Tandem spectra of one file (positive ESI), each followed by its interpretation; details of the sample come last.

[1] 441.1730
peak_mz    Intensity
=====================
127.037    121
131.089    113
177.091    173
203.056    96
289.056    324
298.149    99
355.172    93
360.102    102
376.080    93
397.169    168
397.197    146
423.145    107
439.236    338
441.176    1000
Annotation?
Ion formula probably C19H30NaO10+. A better scan would help confirm this. tR 171 s.

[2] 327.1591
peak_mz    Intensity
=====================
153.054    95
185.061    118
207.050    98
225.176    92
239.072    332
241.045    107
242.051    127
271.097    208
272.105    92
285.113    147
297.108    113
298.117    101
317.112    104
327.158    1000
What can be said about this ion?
Ion formula probably C20H23O4+. tR 140 s.

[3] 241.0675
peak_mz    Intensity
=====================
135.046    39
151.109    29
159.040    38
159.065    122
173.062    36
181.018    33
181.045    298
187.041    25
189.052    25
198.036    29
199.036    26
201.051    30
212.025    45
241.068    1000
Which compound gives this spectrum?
Ion formula probably C9H14NaO6+. tR 157 s.

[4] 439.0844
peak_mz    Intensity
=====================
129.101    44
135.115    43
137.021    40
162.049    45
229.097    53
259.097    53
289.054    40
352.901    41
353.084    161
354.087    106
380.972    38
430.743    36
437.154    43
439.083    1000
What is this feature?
Neutral losses: C3H2O3 to 353.084. Formula: undetermined. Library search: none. tR 153 s.

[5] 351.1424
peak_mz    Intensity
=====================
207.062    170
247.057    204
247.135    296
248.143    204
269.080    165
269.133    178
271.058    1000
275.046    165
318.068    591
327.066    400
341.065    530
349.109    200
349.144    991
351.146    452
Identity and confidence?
Ion formula probably C16H24NaO7+. A better scan would help confirm this. Much of the strong signal is not assigned to this ion. tR 170 s.

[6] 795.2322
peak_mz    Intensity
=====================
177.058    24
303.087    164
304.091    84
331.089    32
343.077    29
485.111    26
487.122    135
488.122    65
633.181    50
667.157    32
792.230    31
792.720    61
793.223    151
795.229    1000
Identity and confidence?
Ion formula probably C34H44NaO20+. A better scan would help confirm this. Confidence 0.69. tR 146 s.
Peak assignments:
- 795.229 C34H44NaO20+ precursor
- 331.089 C10H19O12+
- 303.087 C16H15O6+

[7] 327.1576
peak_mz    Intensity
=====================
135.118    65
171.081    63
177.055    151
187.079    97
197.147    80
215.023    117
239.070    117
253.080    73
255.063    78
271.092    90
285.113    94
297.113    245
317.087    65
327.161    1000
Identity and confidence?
Ion formula probably C20H23O4+. tR 189 s.

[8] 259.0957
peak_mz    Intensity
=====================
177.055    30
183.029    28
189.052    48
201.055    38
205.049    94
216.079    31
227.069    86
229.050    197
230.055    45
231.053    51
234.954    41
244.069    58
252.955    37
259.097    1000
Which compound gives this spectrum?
Tentatively Xanthoxyletin, COc1c2c(cc3oc(=O)ccc13)OC(C)(C)C=C2 or a related isomer (C15H14O4, [M+H]+). tR 129 s.

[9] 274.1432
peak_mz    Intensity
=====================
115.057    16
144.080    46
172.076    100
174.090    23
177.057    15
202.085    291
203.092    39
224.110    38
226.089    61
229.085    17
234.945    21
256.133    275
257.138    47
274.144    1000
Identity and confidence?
Ion C16H20NO3+, likely [M+H]+ of C16H19NO3; structure open. Confidence 0.89. tR 128 s.
Peak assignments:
- 274.144 C16H20NO3+ precursor
- 256.133 C16H18NO2+ loss of H2O
- 229.085 C14H13O3+ loss of C2H7N
- 202.085 C12H12NO2+ loss of C4H8O
- 174.090 C11H12NO+
- 172.076 C11H10NO+
- 144.080 C10H10N+
Possible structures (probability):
- COc1c(CC2OC2(C)C)c(=O)n(C)c2ccccc12 as [M+H]+ 14%
- Edulinine, COc1c(CC(O)C(C)(C)O)c(=O)n(C)c2ccccc12 as [M+H-H2O]+ 11%
- Orijanone, COc1c(CC(=O)C(C)C)c(=O)n(C)c2ccccc12 as [M+H]+ 11%
- COc1c2c(nc3c(C)cccc13)OC(C(C)(C)O)C2 as [M+H]+ (in silico) 6%
- none of these 58%

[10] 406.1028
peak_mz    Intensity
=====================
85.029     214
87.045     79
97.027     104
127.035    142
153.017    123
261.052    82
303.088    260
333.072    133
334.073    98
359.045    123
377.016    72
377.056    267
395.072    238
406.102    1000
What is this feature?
By mass alone: 85.029 C4H5O2+. Formula: undetermined. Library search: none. tR 145 s.

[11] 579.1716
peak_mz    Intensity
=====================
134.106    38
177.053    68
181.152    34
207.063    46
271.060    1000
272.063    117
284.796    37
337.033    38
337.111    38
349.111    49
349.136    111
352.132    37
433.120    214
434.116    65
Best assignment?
Ion C27H31O14+, likely [M+H]+ of C27H30O14; structure open. Confidence 0.83. tR 171 s.
Peak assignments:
- 349.111 C14H21O10+
- 271.060 C15H11O5+

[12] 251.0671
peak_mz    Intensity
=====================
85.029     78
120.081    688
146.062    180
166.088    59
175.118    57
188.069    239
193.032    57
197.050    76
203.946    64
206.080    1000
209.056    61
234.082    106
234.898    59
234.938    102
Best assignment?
By mass alone: 120.081 C8H10N+, 85.029 C4H5O2+. Commonly read as 120.081 (phenylalanine immonium), though other structures fit. Formula: undetermined. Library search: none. tR 131 s.

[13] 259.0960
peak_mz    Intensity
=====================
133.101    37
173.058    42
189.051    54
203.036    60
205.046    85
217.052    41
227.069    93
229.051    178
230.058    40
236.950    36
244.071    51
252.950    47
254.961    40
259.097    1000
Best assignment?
Tentatively Xanthoxyletin, COc1c2c(cc3oc(=O)ccc13)OC(C)(C)C=C2 or a related isomer (C15H14O4, [M+H]+). tR 159 s.

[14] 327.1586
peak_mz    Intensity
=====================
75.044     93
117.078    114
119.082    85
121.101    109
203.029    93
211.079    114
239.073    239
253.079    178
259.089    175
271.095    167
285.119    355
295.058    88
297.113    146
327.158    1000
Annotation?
The ion is C20H23O4+. A better scan would help confirm this. tR 139 s.

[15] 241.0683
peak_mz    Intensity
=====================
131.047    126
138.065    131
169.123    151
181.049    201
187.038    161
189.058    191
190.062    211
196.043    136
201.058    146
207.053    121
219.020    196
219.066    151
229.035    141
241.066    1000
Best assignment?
Ion formula probably C9H14NaO6+. A better scan would help confirm this. Much of the strong signal is not assigned to this ion. tR 162 s.

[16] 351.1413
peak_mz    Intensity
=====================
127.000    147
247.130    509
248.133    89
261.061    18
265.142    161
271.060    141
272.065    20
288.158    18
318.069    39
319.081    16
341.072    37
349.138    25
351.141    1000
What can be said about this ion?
Ion C16H24NaO7+, likely [M+Na]+ of C16H24O7; structure open. Confidence 0.84. tR 167 s.
Peak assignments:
- 265.142 C13H22NaO4+ loss of C3H2O3
- 127.000 C3H4NaO4+

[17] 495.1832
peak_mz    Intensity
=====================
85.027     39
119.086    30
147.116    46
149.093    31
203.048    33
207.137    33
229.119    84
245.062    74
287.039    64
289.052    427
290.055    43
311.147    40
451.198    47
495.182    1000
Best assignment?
Ion formula probably C22H32NaO11+. Confidence 0.76. tR 144 s.
Peak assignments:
- 495.182 C22H32NaO11+ precursor
- 289.052 C9H14NaO9+
- 245.062 C8H14NaO7+
- 229.119 C13H18NaO2+
- 149.093 C8H14NaO+
- 147.116 C11H15+
- 119.086 C9H11+

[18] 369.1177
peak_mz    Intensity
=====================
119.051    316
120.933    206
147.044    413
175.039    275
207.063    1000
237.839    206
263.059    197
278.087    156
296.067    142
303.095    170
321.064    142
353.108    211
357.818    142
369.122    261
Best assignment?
Ion formula probably C17H21O9+. Much of the strong signal is not assigned to this ion. tR 161 s.

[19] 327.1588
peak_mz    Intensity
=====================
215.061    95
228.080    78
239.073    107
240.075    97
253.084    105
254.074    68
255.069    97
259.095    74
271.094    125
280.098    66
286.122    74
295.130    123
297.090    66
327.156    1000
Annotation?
The ion is C20H23O4+. tR 188 s.

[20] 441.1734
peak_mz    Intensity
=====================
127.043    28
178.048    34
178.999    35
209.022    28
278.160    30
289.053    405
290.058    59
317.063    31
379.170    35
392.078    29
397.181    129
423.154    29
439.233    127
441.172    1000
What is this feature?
Ion formula probably C19H30NaO10+. Confidence 0.81. tR 170 s.
Peak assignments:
- 441.172 C19H30NaO10+ precursor
- 397.181 C18H30NaO8+ loss of CO2
- 379.170 C18H28NaO7+ loss of CH2O3

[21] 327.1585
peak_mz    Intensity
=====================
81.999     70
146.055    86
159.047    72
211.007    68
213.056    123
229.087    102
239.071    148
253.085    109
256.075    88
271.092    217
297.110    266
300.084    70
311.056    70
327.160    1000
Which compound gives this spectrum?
The ion is C20H23O4+. tR 141 s.

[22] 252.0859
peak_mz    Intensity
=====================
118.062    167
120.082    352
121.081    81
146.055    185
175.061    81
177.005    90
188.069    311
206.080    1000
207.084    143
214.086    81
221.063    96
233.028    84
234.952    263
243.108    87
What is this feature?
Ion C12H14NO5+, likely [M+H]+ of C12H13NO5; structure open. Confidence 0.78. tR 133 s.
Peak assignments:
- 206.080 C11H12NO3+ loss of CH2O2
- 188.069 C11H10NO2+ loss of CH2O2 + H2O
- 175.061 C7H11O5+ loss of C5H3N
- 120.082 C8H10N+

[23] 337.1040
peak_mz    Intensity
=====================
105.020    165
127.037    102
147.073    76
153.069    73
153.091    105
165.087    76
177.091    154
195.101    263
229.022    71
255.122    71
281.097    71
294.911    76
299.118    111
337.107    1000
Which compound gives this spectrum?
Ion formula probably C18H18NaO5+. tR 136 s.

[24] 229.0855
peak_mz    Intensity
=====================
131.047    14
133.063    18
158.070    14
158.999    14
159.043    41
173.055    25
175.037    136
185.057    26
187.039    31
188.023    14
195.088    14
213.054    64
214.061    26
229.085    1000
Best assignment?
The ion is C14H13O3+. A better scan would help confirm this. tR 158 s.

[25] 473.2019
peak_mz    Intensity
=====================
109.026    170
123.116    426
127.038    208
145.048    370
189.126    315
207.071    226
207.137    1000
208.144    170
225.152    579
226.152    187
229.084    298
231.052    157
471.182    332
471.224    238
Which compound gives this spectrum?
Ion formula probably C22H33O11+. tR 146 s.

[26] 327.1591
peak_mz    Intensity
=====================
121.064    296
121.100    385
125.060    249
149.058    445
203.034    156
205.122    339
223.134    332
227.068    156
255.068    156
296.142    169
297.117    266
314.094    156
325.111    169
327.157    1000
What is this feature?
The ion is C20H23O4+. tR 183 s.

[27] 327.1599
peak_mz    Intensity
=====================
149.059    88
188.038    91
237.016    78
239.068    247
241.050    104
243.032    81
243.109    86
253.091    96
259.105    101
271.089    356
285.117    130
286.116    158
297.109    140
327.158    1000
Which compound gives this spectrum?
Ion C20H23O4+, likely [M+H]+ of C20H22O4; structure open. tR 130 s.

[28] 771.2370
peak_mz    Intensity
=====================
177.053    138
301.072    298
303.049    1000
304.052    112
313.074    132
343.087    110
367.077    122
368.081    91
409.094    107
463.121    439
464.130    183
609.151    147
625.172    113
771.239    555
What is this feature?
Ion C34H43O20+, likely [M+H]+ of C34H42O20; structure open. Confidence 0.77. tR 148 s.
Peak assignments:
- 771.239 C34H43O20+ precursor
- 625.172 C28H33O16+
- 463.121 C22H23O11+
- 343.087 C11H19O12+
- 313.074 C10H17O11+
- 303.049 C15H11O7+
- 301.072 C16H13O6+
- 177.053 C10H9O3+
Possible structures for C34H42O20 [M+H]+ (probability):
- Cc1cc(-c2oc3cc(O)cc(O)c3c(=O)c2OC2OC(COC3OC(C)C(OC4OC(CO)C(O)C(O)C4O)C(O)C3O)C(O)C(O)C2O)ccc1O 10%
- Cc1cc(-c2oc3cc(O)cc(O)c3c(=O)c2OC2OC(COC3OC(C)C(O)C(O)C3O)C(O)C(O)C2OC2OC(CO)C(O)C(O)C2O)ccc1O 9%
- CC1OC(OCC2OC(Oc3c(-c4ccc(O)c(O)c4)oc4cc(O)cc(O)c4c3=O)C(C)C(O)C2O)C(O)C(OC2OC(CO)C(O)C(O)C2O)C1O (in silico) 5%
- none of these 76%

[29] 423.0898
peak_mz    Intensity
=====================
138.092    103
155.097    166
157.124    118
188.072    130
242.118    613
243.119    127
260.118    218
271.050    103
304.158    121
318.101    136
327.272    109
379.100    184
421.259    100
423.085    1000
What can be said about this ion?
Neutral losses: CO2 to 379.100. By mass alone: 157.124 C9H17O2+, 138.092 C8H12NO+. Formula: undetermined. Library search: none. tR 160 s.

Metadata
Species: Citrus sinensis
Mass spectrometer: maXis 4G
Preparation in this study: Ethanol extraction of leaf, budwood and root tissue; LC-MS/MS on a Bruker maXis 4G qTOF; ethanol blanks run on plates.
Disease rating: 2
Health: Survivor
Strain: Hamlin scion
Setting: orchard grove
Genotype: rootstock Swingle
Extract: ethanol
Material: Leaf
Dataset: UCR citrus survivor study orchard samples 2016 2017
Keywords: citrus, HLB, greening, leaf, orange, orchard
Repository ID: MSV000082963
